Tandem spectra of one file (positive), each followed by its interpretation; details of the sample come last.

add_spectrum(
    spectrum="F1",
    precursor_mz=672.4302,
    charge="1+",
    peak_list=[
    (70.0655, 0.23, "C4H8N+"),
    (72.0812, 0.11, "C4H10N+"),
    (83.0606, 0.05, "C4H7N2+"),
    (84.0446, 0.53, "C4H6NO+"),
    (84.0810, 0.21, "C5H10N+"),
    (86.0966, 1.00, "C5H12N+"),
    (101.0711, 0.20, "C4H9N2O+"),
    (102.0551, 0.32, "C4H8NO2+"),
    (129.0661, 0.14, "C5H9N2O2+"),
    (129.1024, 0.24),
    (130.0500, 0.04, "C5H8NO3+"),
    (130.0864, 0.15, "C6H12NO2+"),
    (141.0662, 0.06, "C6H9N2O2+"),
    (147.1130, 0.22, "C6H15N2O2+"),
    (157.1336, 0.08, "C8H17N2O+"),
    (167.0819, 0.05, "C8H11N2O2+"),
    (185.1287, 0.29, "C9H17N2O2+"),
    (185.1651, 0.05, "C10H21N2O+"),
    (196.1444, 0.13, "C10H18N3O+"),
    (197.1288, 0.26, "C10H17N2O2+"),
    (200.1393, 0.08, "C9H18N3O2+"),
    (214.1552, 0.14, "C10H20N3O2+"),
    (225.1247, 0.05, "C11H17N2O3+"),
    (240.0979, 0.05, "C10H14N3O4+"),
    (241.0816, 0.09, "C10H13N2O5+"),
    (242.1506, 0.05, "C11H20N3O3+"),
    (253.1921, 0.05, "C14H25N2O2+"),
    (258.1447, 0.16, "C11H20N3O4+"),
    (259.0929, 0.05),
    (276.1556, 0.05, "C11H22N3O5+"),
    (298.2119, 0.10),
    (672.4334, 0.05, "C31H58N7O9+ precursor")
]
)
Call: Ion C31H58N7O9+, likely [M+H]+ of C31H57N7O9; structure open. Likely class: Carboxylic acids and derivatives. A better scan would help confirm this. Confidence 0.88. It comes off at 2.3 min.

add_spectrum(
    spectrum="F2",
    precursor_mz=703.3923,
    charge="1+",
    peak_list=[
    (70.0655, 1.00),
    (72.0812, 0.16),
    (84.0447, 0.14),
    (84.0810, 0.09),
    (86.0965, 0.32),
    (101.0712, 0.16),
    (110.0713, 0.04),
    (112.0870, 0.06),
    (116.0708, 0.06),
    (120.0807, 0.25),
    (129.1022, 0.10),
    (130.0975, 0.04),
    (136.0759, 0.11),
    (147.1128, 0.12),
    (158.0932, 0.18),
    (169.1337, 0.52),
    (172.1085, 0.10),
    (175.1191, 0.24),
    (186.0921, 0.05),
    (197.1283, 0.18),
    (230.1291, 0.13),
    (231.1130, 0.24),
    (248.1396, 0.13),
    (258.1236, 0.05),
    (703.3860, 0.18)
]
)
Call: Low-mass fragments fit 147.1128 C6H15N2O2+, 136.0759 C8H10NO+, 120.0807 C8H10N+, 116.0708 C5H10NO2+, 112.0870 C5H10N3+, 101.0712 C4H9N2O+, 86.0965 C5H12N+, 84.0810 C5H10N+, 84.0447 C4H6NO+, 72.0812 C4H10N+, 70.0655 C4H8N+. Often a marker: 120.0807 (phenylalanine immonium), 86.0965 (leucine or isoleucine immonium), 70.0655 (proline immonium); isomers are possible. Formula: undetermined. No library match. It comes off at 2.3 min.

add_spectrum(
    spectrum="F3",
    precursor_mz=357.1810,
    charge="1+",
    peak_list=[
    (70.0655, 1.00, "C4H8N+"),
    (72.0811, 0.15, "C4H10N+"),
    (84.0446, 0.08, "C4H6NO+"),
    (84.0810, 0.40, "C5H10N+"),
    (86.0966, 0.57, "C5H12N+"),
    (101.1074, 0.08, "C5H13N2+"),
    (110.0714, 0.09),
    (116.0707, 0.08, "C5H10NO2+"),
    (120.0809, 0.05, "C8H10N+"),
    (129.1024, 0.48),
    (130.0865, 0.30, "C6H12NO2+"),
    (147.1130, 0.57, "C6H15N2O2+"),
    (164.1071, 0.06, "C10H14NO+"),
    (171.0806, 0.10, "C12H11O+"),
    (183.1495, 0.26, "C10H19N2O+"),
    (198.0916, 0.13, "C13H12NO+"),
    (201.1239, 0.05, "C9H17N2O3+"),
    (211.1438, 0.17, "C11H19N2O2+"),
    (226.1553, 0.24),
    (244.1658, 0.96),
    (245.1691, 0.04),
    (311.1756, 0.05, "C19H23N2O2+"),
    (339.2404, 0.04),
    (357.1841, 0.12, "C20H25N2O4+ precursor")
]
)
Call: Best ion formula, uncertain: C20H25N2O4+. A better scan would help confirm this. Confidence 0.85. It comes off at 2.4 min.

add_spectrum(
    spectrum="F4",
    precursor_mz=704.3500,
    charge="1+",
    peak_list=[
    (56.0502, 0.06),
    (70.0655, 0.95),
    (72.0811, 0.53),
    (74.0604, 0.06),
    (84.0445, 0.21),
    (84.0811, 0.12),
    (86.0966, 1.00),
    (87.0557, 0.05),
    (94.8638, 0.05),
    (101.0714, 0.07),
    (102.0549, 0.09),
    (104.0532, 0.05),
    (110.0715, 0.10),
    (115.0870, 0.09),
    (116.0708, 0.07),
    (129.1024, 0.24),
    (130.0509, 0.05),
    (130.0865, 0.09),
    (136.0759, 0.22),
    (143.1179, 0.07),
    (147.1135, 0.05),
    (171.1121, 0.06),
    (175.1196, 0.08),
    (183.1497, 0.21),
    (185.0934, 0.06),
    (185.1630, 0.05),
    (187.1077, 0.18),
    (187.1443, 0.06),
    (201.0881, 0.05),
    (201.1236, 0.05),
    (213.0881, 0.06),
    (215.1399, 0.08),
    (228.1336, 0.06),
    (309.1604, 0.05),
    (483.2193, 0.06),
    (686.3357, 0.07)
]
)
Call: Low-mass fragments fit 136.0759 C8H10NO+, 130.0865 C6H12NO2+, 116.0708 C5H10NO2+, 115.0870 C5H11N2O+, 110.0715 C5H8N3+, 102.0549 C4H8NO2+, 101.0714 C4H9N2O+, 86.0966 C5H12N+, 84.0811 C5H10N+, 84.0445 C4H6NO+, 74.0604 C3H8NO+, 72.0811 C4H10N+, 70.0655 C4H8N+, 56.0502 C3H6N+. Often a marker: 136.0759 (tyrosine immonium), 86.0966 (leucine or isoleucine immonium), 84.0445 (glutamate or glutamine fragment); isomers are possible. Formula: undetermined. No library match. It comes off at 2.4 min.

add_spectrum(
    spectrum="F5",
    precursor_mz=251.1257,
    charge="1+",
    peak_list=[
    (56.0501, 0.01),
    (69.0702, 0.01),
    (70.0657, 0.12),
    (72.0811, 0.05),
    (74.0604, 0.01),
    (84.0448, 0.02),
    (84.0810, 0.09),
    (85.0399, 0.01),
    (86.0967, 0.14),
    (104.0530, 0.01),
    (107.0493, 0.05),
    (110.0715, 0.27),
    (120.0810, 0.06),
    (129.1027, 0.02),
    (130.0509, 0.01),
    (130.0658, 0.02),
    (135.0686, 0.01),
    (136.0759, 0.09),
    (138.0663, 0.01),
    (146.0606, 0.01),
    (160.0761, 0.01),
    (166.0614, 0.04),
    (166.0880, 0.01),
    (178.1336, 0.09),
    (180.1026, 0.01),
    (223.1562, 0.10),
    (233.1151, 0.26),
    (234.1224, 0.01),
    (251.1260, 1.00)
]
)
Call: Neutral losses: H2O to 233.1151. Ranked ion formulas (unconfirmed): C10H15N6O2+ 0.56. The first would be C10H14N6O2 as [M+H]+. If C10H15N6O2+: fragments: 233.1151 C10H13N6O+, 166.0614 C7H8N3O2+, 138.0663 C6H8N3O+, 110.0715 C5H8N3+, 86.0967 C5H12N+, 85.0399 C3H5N2O+, 84.0810 C5H10N+, 84.0448 C4H6NO+, 74.0604 C3H8NO+, 72.0811 C4H10N+, 70.0657 C4H8N+, 69.0702 C5H9+, 56.0501 C3H6N+. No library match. It comes off at 2.5 min.

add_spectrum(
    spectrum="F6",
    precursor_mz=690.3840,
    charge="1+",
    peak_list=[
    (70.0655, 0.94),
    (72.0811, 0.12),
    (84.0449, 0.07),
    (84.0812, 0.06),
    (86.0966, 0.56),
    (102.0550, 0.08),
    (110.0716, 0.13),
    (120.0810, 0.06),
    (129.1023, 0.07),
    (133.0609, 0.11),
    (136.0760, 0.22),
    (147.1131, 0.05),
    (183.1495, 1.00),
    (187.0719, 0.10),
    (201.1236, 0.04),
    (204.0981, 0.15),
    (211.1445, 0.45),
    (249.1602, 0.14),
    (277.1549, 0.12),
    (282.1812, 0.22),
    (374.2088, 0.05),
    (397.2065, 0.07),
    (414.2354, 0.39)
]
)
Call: Low-mass fragments fit 136.0760 C8H10NO+, 120.0810 C8H10N+, 102.0550 C4H8NO2+, 86.0966 C5H12N+, 84.0812 C5H10N+, 84.0449 C4H6NO+, 72.0811 C4H10N+, 70.0655 C4H8N+. Often a marker: 136.0760 (tyrosine immonium), 86.0966 (leucine or isoleucine immonium), 70.0655 (proline immonium); isomers are possible. Formula: undetermined. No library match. It comes off at 2.8 min.

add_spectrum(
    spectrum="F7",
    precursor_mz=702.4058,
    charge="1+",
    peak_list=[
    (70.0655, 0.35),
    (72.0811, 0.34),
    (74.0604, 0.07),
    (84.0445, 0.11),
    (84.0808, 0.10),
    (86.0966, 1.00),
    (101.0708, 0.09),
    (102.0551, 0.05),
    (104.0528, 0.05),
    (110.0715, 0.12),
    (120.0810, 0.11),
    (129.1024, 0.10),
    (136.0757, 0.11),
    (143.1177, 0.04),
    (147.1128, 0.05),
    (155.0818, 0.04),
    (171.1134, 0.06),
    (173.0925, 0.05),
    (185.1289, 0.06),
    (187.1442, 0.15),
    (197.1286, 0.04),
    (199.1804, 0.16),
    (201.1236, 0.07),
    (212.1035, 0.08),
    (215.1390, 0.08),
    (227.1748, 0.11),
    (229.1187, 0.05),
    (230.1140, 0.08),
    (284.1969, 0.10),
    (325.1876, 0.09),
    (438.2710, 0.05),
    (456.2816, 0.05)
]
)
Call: Low-mass fragments fit 120.0810 C8H10N+, 110.0715 C5H8N3+, 102.0551 C4H8NO2+, 101.0708 C4H9N2O+, 86.0966 C5H12N+, 84.0808 C5H10N+, 84.0445 C4H6NO+, 74.0604 C3H8NO+, 72.0811 C4H10N+, 70.0655 C4H8N+. Often a marker: 86.0966 (leucine or isoleucine immonium), 70.0655 (proline immonium); isomers are possible. Formula: undetermined. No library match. It comes off at 2.9 min.

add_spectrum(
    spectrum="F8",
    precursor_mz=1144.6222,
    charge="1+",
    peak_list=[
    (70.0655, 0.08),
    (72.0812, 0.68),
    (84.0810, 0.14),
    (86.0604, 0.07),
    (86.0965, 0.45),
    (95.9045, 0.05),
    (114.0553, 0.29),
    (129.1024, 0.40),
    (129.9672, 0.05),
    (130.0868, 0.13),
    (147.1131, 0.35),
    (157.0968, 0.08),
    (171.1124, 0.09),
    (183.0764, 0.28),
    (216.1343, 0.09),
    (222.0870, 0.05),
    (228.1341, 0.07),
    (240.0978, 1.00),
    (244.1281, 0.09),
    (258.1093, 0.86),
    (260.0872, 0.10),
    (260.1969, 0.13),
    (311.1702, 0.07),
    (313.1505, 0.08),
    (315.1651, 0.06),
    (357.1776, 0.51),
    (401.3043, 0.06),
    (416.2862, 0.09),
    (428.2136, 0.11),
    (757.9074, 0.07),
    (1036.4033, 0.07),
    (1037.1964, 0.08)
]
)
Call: Low-mass fragments fit 147.1131 C6H15N2O2+, 130.0868 C6H12NO2+, 114.0553 C5H8NO2+, 86.0965 C5H12N+, 86.0604 C4H8NO+, 84.0810 C5H10N+, 72.0812 C4H10N+, 70.0655 C4H8N+. Often a marker: 86.0965 (leucine or isoleucine immonium); isomers are possible. Formula: undetermined. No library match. It comes off at 2.9 min.

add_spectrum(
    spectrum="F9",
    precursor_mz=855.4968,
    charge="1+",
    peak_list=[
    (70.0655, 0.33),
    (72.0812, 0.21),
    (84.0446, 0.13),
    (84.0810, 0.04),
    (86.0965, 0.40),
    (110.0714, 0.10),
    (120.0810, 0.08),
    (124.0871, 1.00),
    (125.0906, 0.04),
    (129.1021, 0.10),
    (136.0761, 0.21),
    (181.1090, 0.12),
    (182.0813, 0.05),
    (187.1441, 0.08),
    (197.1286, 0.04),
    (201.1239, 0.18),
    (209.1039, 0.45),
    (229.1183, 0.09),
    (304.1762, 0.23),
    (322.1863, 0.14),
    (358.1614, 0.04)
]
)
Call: Low-mass fragments fit 136.0761 C8H10NO+, 124.0871 C6H10N3+, 120.0810 C8H10N+, 110.0714 C5H8N3+, 86.0965 C5H12N+, 84.0446 C4H6NO+, 72.0812 C4H10N+, 70.0655 C4H8N+. Often a marker: 136.0761 (tyrosine immonium), 86.0965 (leucine or isoleucine immonium), 70.0655 (proline immonium); isomers are possible. Formula: undetermined. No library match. It comes off at 3.0 min.

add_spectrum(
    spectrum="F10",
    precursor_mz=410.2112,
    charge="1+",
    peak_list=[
    (56.0500, 0.10, "C3H6N+"),
    (70.0655, 0.23, "C4H8N+"),
    (72.0811, 0.12, "C4H10N+"),
    (84.0445, 0.06, "C4H6NO+"),
    (84.0809, 0.08, "C5H10N+"),
    (86.0966, 1.00, "C5H12N+"),
    (104.0529, 0.41, "C4H10NS+"),
    (110.0712, 0.07, "C5H8N3+"),
    (116.0708, 0.05, "C5H10NO2+"),
    (120.0809, 0.32, "C8H10N+"),
    (124.1123, 0.12, "C8H14N+"),
    (129.1022, 0.07),
    (136.0760, 0.05, "C8H10NO+"),
    (166.0864, 0.11, "C9H12NO2+"),
    (169.1337, 0.88, "C9H17N2O+"),
    (172.1156, 0.04, "C9H18NS+"),
    (173.1284, 0.13, "C8H17N2O2+"),
    (217.1372, 0.67, "C10H21N2OS+"),
    (245.1318, 0.13),
    (297.1256, 0.10)
]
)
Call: Tentatively Ile-Met-Phe, CCC(C)C(N)C(=O)NC(CCSC)C(=O)NC(Cc1ccccc1)C(=O)O or a related isomer (C20H31N3O4S, [M+H]+). Likely class: Polypeptides. Confidence 0.52. It comes off at 3.1 min.
Candidates for C20H31N3O4S [M+H]+, with the chance of each: 0.12 Ile-Met-Phe, CCC(C)C(N)C(=O)NC(CCSC)C(=O)NC(Cc1ccccc1)C(=O)O | 0.07 Leu-Met-Phe, CSCCC(NC(=O)C(N)CC(C)C)C(=O)NC(Cc1ccccc1)C(=O)O | 0.81 something else

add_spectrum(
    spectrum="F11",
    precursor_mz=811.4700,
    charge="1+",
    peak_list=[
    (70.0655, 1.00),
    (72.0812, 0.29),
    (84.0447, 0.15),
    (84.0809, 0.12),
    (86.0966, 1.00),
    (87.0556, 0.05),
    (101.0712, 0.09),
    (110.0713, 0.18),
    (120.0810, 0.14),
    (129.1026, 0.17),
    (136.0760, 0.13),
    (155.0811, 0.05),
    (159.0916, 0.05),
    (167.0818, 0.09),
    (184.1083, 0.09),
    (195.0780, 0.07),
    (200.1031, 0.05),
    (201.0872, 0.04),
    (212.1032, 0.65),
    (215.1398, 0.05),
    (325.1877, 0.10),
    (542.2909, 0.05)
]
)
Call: Low-mass fragments fit 167.0818 C8H11N2O2+, 136.0760 C8H10NO+, 120.0810 C8H10N+, 110.0713 C5H8N3+, 101.0712 C4H9N2O+, 86.0966 C5H12N+, 84.0809 C5H10N+, 84.0447 C4H6NO+, 72.0812 C4H10N+, 70.0655 C4H8N+. Often a marker: 110.0713 (histidine immonium), 86.0966 (leucine or isoleucine immonium), 84.0447 (glutamate or glutamine fragment); isomers are possible. Formula: undetermined. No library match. It comes off at 3.2 min.

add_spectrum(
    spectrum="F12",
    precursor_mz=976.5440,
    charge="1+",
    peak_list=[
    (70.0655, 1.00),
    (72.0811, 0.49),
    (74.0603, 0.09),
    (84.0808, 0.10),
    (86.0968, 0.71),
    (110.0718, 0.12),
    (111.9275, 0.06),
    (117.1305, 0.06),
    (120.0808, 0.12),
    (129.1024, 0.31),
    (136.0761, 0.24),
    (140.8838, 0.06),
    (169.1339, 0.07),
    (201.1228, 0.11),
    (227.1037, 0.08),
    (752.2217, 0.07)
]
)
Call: Low-mass fragments fit 169.1339 C9H17N2O+, 136.0761 C8H10NO+, 120.0808 C8H10N+, 86.0968 C5H12N+, 84.0808 C5H10N+, 74.0603 C3H8NO+, 72.0811 C4H10N+, 70.0655 C4H8N+. Often a marker: 136.0761 (tyrosine immonium), 86.0968 (leucine or isoleucine immonium), 70.0655 (proline immonium); isomers are possible. Formula: undetermined. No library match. It comes off at 3.2 min.

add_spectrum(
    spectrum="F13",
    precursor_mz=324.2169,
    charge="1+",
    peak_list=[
    (69.0700, 0.04, "C5H9+"),
    (81.0702, 0.08, "C6H9+"),
    (86.0966, 1.00, "C5H12N+"),
    (91.0543, 0.15, "C7H7+"),
    (93.0699, 0.10, "C7H9+"),
    (105.0700, 0.20, "C8H9+"),
    (106.0652, 0.31, "C7H8N+"),
    (107.0857, 0.06, "C8H11+"),
    (109.0652, 0.04, "C7H9O+"),
    (119.0857, 0.09, "C9H11+"),
    (121.1013, 0.04, "C9H13+"),
    (128.0532, 0.08),
    (128.1070, 0.05, "C7H14NO+"),
    (131.0857, 0.10, "C10H11+"),
    (132.1020, 0.55, "C6H14NO2+"),
    (133.1012, 0.47, "C10H13+"),
    (134.0601, 0.04, "C8H8NO+"),
    (147.0918, 0.08),
    (147.1169, 0.30, "C11H15+"),
    (149.0962, 0.08, "C10H13O+"),
    (149.1326, 0.05, "C11H17+"),
    (151.0753, 0.05, "C9H11O2+"),
    (151.0868, 0.06),
    (151.1119, 0.33, "C10H15O+"),
    (160.0427, 0.13),
    (174.0584, 0.14),
    (175.0872, 0.14),
    (175.1116, 0.22, "C12H15O+"),
    (189.0695, 0.11),
    (193.1223, 0.20, "C12H17O2+"),
    (260.2010, 0.13, "C17H26NO+"),
    (278.2115, 0.20, "C17H28NO2+"),
    (279.1160, 0.07),
    (306.2068, 0.04, "C18H28NO3+"),
    (307.1107, 0.13),
    (324.2172, 0.13, "C18H30NO4+ precursor")
]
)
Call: [M+H]+ of C18H29NO4; probably JA-L-Ile, CCC=CCC1C(=O)CCC1CC(=O)NC(C(=O)O)C(C)CC or a near isomer. Likely class: Carboxylic acids and derivatives. Confidence 0.89. It comes off at 3.3 min.
Candidates for C18H29NO4 [M+H]+, with the chance of each: 0.89 JA-L-Ile, CCC=CCC1C(=O)CCC1CC(=O)NC(C(=O)O)C(C)CC | 0.03 CCC=CCC1C(=O)CCC1CC(=O)NC(CC(C)C)C(=O)O | 0.08 something else

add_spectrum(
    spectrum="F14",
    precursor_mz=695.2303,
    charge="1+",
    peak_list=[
    (56.0500, 0.07, "C3H6N+"),
    (70.0655, 0.74, "C4H8N+"),
    (72.0812, 0.41, "C4H10N+"),
    (74.0603, 0.07, "C3H8NO+"),
    (84.0448, 0.16, "C4H6NO+"),
    (84.0810, 0.19, "C5H10N+"),
    (86.0966, 1.00, "C5H12N+"),
    (87.0554, 0.07, "C3H7N2O+"),
    (87.1000, 0.07),
    (101.0711, 0.10, "C4H9N2O+"),
    (102.0552, 0.11, "C4H8NO2+"),
    (104.0528, 0.11, "C4H10NS+"),
    (110.0713, 0.19, "C5H8N3+"),
    (120.0810, 0.52, "C8H10N+"),
    (129.1022, 0.15),
    (136.0759, 0.17, "C8H10NO+"),
    (159.0918, 0.07, "C10H11N2+"),
    (169.1330, 0.06, "C9H17N2O+"),
    (197.0683, 0.07, "C10H10N2NaO+"),
    (197.1285, 0.06, "C10H17N2O2+"),
    (201.1237, 0.04, "C9H17N2O3+"),
    (215.1396, 0.06, "C10H19N2O3+"),
    (268.1421, 0.62),
    (294.1222, 0.04),
    (423.1851, 0.09),
    (458.2139, 0.07),
    (617.2552, 0.08, "C30H38N6NaO5S+")
]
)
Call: Ion C31H40N6NaO7S2+, likely [M+Na]+ of C31H40N6O7S2; structure open. A better scan would help confirm this. Confidence 0.77. It comes off at 3.4 min.
Candidates for C31H40N6O7S2 [M+Na]+, with the chance of each: 0.34 CC1(C)SC(CNC(=O)C(NC(=O)C(NC(=O)C(N)c2ccccc2)C2NC(C(=O)O)C(C)(C)S2)c2ccccc2)NC1C(=O)O | 0.05 CN(C(=O)C(NC(=O)C(NC(=O)C(N)c1ccccc1)C1NC(C(=O)O)C(C)(C)S1)c1ccccc1)C1NC(C(=O)O)C(C)(C)S1 | 0.61 something else

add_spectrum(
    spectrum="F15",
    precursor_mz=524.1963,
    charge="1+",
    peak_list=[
    (56.0500, 0.05, "C3H6N+"),
    (59.0609, 0.07, "C2H7N2+"),
    (70.0655, 0.40, "C4H8N+"),
    (72.0812, 0.30, "C4H10N+"),
    (84.0446, 0.13, "C4H6NO+"),
    (84.0810, 0.17, "C5H10N+"),
    (86.0966, 1.00, "C5H12N+"),
    (87.1001, 0.05),
    (102.0552, 0.07, "C4H8NO2+"),
    (106.0653, 0.40, "C7H8N+"),
    (110.0714, 0.24, "C5H8N3+"),
    (120.0809, 0.25, "C8H10N+"),
    (128.0531, 0.07, "C6H10NS+"),
    (129.1023, 0.17),
    (130.0864, 0.05, "C6H12NO2+"),
    (132.0808, 0.07, "C9H10N+"),
    (136.0759, 0.21, "C8H10NO+"),
    (145.0764, 0.07, "C9H9N2+"),
    (147.0917, 0.07, "C9H11N2+"),
    (157.0763, 0.18, "C10H9N2+"),
    (157.1344, 0.05, "C8H17N2O+"),
    (160.0432, 0.11, "C6H10NO2S+"),
    (174.0586, 0.29, "C7H12NO2S+"),
    (175.0867, 0.11, "C10H11N2O+"),
    (191.0853, 0.17),
    (200.0379, 0.06, "C8H10NO3S+"),
    (201.0661, 0.56),
    (215.1398, 0.05, "C10H19N2O3+"),
    (219.0771, 0.13, "C11H11N2O3+"),
    (305.0952, 0.08),
    (306.1238, 0.17),
    (316.0633, 0.07, "C16H14NO4S+"),
    (324.1367, 0.08),
    (333.0905, 0.13),
    (334.1203, 0.15),
    (438.1489, 0.05, "C23H24N3O4S+")
]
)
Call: Ion C26H30N5O5S+, likely [M+H]+ of C26H29N5O5S; structure open. Confidence 0.75. It comes off at 3.4 min.

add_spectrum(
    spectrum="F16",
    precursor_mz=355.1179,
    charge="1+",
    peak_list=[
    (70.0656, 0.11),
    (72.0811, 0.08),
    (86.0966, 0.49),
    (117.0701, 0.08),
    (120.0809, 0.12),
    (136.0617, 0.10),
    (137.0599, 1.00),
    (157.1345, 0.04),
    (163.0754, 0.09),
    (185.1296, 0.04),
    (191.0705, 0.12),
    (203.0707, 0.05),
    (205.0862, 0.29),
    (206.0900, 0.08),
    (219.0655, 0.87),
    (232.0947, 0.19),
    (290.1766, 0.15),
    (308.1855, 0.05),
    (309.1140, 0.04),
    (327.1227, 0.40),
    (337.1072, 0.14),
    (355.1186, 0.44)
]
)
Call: Neutral losses: H2O to 337.1072, CO to 327.1227. Low-mass fragments fit 120.0809 C8H10N+, 117.0701 C9H9+, 86.0966 C5H12N+, 72.0811 C4H10N+, 70.0656 C4H8N+. Often a marker: 86.0966 (leucine or isoleucine immonium); isomers are possible. Formula: undetermined. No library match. It comes off at 3.5 min.

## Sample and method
Organism or sample type: Mus musculus
Mass spectrometer: Q Exactive
Preparation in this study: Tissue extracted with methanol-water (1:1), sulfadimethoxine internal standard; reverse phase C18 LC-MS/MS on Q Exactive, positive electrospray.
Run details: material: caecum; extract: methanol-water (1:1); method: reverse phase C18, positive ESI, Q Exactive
Dataset: ABX 3D Mouse Plates 1-16
Accession: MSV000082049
